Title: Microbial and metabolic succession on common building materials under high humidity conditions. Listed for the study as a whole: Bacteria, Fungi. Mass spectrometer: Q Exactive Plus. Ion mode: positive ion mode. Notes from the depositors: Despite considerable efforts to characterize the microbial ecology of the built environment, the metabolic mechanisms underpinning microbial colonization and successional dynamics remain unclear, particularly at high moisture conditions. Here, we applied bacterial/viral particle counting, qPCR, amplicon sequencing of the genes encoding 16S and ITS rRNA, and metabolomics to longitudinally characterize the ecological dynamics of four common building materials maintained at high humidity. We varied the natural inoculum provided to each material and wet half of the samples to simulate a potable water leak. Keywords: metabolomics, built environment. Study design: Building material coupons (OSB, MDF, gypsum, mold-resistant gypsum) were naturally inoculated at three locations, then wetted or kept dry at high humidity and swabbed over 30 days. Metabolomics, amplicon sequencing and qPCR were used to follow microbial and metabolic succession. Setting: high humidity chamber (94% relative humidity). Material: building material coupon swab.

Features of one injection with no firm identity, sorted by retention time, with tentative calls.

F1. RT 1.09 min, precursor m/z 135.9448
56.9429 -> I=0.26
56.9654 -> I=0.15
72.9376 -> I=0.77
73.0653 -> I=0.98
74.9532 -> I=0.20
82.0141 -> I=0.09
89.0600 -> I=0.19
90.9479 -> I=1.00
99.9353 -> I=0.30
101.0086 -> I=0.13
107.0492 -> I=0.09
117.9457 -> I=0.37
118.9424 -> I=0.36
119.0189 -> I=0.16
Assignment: Likely iron adduct ion: FeCH4O4+.

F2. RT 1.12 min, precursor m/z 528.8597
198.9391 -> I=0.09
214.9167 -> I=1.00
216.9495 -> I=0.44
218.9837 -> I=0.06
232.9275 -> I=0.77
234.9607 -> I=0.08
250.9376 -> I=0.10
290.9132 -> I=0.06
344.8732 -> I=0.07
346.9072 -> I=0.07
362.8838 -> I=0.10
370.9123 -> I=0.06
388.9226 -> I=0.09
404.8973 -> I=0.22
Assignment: Likely inorganic or metal-containing ion.

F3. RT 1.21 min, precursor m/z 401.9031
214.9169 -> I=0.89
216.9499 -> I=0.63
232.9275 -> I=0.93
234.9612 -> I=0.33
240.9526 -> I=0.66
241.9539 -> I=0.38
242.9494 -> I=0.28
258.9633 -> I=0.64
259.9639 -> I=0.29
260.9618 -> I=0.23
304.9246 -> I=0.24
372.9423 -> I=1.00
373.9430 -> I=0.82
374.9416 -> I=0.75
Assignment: Likely inorganic or metal-containing ion.

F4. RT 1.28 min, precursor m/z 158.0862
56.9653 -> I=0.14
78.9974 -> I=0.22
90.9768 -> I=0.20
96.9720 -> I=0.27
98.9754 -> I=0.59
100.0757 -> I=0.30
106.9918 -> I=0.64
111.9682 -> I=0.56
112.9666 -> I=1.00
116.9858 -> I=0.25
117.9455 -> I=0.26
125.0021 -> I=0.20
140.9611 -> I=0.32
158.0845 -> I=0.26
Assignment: Best ion formula, uncertain: C6H14NaO3+. The selected precursor is its M+1 isotope peak.

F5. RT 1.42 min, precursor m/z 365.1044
69.0338 -> I=0.04 (C4H5O+)
85.0288 -> I=0.09 (C4H5O2+)
97.0285 -> I=0.05 (C5H5O2+)
127.0386 -> I=0.04 (C6H7O3+)
183.0499 -> I=0.02 (C5H11O7+)
185.0418 -> I=0.11 (C6H10NaO5+)
203.0522 -> I=0.31 (C6H12NaO6+)
214.9174 -> I=0.10
232.0332 -> I=0.03
232.9280 -> I=0.10
235.0081 -> I=0.10
245.0498 -> I=0.09 (C6H13O10+)
253.0199 -> I=0.03 (C7H9O10+)
365.1037 -> I=1.00 (C12H22NaO11+ (precursor))
Assignment: Ion C12H22NaO11+, likely [M+Na]+ of C12H22O11; structure open.

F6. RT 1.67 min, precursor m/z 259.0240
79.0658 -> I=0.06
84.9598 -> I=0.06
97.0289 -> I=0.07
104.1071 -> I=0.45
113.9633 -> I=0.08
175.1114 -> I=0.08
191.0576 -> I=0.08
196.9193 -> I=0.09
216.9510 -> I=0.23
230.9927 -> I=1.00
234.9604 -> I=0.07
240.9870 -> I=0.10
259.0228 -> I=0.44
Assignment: Precursor loses C2H4 to 230.9927. No confident formula. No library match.

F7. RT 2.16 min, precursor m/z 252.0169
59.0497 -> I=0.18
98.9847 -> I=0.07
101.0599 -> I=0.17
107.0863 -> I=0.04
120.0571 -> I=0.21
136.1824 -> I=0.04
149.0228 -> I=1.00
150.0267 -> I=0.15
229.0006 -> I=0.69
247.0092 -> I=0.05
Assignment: Fragments with one fitting formula: 101.0599 C5H9O2+, 59.0497 C3H7O+. No confident formula. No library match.

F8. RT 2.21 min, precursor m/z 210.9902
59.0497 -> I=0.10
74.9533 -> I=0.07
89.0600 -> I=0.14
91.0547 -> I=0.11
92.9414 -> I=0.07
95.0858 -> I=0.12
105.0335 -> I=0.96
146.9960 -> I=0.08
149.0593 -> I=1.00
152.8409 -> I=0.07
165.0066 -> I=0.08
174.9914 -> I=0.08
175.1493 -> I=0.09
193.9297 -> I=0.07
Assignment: Fragments with one fitting formula: 59.0497 C3H7O+. No confident formula. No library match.

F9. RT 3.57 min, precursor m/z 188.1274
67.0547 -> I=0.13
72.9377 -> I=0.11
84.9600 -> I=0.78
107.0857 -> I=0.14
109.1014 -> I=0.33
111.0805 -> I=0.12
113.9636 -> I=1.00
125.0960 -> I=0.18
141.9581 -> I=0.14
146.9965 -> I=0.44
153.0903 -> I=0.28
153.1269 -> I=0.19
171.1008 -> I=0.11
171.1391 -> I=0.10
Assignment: Ion C9H18NO3+, likely [M+NH4]+ of C9H14O3; structure open. Some main peaks are unassigned, so the spectrum may be mixed.

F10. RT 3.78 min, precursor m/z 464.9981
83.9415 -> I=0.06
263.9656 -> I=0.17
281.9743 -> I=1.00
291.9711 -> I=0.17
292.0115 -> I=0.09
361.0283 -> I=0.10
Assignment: Likely inorganic or metal-containing ion.

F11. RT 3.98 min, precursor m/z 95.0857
56.9654 -> I=0.07
62.9904 -> I=0.05
67.0548 -> I=0.57 (C5H7+ (loss of C2H4))
68.0500 -> I=0.06
72.9179 -> I=0.05
79.0418 -> I=0.12
93.0018 -> I=0.04
93.0699 -> I=0.09
95.0856 -> I=1.00 (C7H11+ (precursor))
Assignment: Ion C7H11+, likely [M+H-H2O]+ of C7H12O; structure open. This scan alone may not settle the call.
Possible structures for C7H12O [M+H-H2O]+ (probability): 2E,4Z-Heptadien-1-ol, CCC=CC=CCO (0.19); something else (0.81)

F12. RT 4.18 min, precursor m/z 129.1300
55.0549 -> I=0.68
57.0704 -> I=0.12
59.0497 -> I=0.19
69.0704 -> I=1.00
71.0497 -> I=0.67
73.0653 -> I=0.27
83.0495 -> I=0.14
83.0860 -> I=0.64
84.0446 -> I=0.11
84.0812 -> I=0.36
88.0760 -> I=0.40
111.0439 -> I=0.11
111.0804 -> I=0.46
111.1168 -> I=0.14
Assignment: Fragments with one fitting formula: 55.0549 C4H7+. No confident formula. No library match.

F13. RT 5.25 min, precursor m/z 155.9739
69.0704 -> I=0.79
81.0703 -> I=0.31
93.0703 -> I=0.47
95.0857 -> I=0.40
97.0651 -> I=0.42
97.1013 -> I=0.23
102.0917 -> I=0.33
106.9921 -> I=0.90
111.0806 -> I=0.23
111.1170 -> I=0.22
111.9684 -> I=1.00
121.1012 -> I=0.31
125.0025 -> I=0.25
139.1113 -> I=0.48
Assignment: No confident formula. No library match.

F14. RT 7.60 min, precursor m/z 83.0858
55.0549 -> I=1.00 (C4H7+ (loss of C2H4))
56.0501 -> I=0.35
66.0447 -> I=0.16
71.0296 -> I=0.17
Assignment: Ion formula C6H11+; adduct and structure open. This scan alone may not settle the call.
Possible structures for C6H12O [M+H-H2O]+ (probability): 3-Hexen-1-ol, CCC=CCCO (0.33); 1-hexen-3-ol, C=CC(O)CCC (0.07); Cyclohexanol, OC1CCCCC1 (0.06); something else (0.54)

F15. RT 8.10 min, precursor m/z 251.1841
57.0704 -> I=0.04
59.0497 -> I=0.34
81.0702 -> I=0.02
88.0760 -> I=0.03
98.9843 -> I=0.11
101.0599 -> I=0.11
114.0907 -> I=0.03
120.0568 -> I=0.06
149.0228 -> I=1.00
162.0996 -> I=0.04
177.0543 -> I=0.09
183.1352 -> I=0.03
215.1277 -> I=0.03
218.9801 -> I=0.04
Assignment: Best ion formula, uncertain: C12H27O5+. The call may need more than this one scan. Some main peaks are unassigned, so the spectrum may be mixed.
